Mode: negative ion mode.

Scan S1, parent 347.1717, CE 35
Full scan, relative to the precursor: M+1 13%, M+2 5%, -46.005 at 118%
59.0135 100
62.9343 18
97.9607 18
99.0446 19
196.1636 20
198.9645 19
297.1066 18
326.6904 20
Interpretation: Ranked ion formulas (unconfirmed): C16H27O8- 0.32. Observed at 1.2 min.

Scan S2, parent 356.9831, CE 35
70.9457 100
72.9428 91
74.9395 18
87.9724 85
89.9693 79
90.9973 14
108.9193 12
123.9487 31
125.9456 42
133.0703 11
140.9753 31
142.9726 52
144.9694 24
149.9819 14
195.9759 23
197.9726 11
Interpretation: Likely inorganic or metal-containing ion. Observed at 2.1 min.

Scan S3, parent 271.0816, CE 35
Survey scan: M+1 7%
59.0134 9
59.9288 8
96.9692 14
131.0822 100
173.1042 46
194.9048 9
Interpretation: Neutral losses: H3PO4 to 173.1042. Ranked ion formulas (unconfirmed): C6H16N4O6P- 0.50. If right, neutral C6H17N4O6P, [M-H]-. If C6H16N4O6P-: fragments: 173.1042 C6H13N4O2-, 131.0822 C5H11N2O2-, 96.9692 H2O4P-, 59.0134 C2H3O2-. Observed at 8.6 min.

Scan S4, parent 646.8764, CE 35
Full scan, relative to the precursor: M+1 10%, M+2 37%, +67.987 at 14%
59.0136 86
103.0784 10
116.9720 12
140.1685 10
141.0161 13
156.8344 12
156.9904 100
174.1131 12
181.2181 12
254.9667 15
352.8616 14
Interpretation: Not annotated. Observed at 7.1 min.

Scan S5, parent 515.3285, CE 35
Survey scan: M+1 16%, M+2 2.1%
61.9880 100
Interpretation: Ranked ion formulas (unconfirmed): C33H43N2O3- 0.39. Observed at 1.4 min.

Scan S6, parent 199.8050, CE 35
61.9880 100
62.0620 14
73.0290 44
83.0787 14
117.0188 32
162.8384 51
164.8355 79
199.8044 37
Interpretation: Likely inorganic or metal-containing ion. Observed at 3.9 min.

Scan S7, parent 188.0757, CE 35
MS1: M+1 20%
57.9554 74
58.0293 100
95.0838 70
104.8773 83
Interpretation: Composition C7H11N2O4-; not identified further. The selected precursor is its M+1 isotope peak. Observed at 3.1 min.

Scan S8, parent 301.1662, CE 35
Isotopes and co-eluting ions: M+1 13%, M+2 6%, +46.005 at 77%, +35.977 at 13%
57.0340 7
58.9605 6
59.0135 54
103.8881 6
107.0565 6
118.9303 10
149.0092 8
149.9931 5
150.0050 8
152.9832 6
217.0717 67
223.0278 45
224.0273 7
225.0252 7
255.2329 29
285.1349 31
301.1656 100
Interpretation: Unknown. Observed at 1.1 min.

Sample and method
Source: Vibrio cholerae
Instrument: Thermo Fusion Orbitrap
Study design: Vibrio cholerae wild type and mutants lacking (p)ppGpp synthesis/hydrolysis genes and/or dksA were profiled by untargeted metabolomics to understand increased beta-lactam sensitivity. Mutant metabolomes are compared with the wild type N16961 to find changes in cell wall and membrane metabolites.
Method: hilic neg
Strain: N16961 background
Material: bacterial cells
Run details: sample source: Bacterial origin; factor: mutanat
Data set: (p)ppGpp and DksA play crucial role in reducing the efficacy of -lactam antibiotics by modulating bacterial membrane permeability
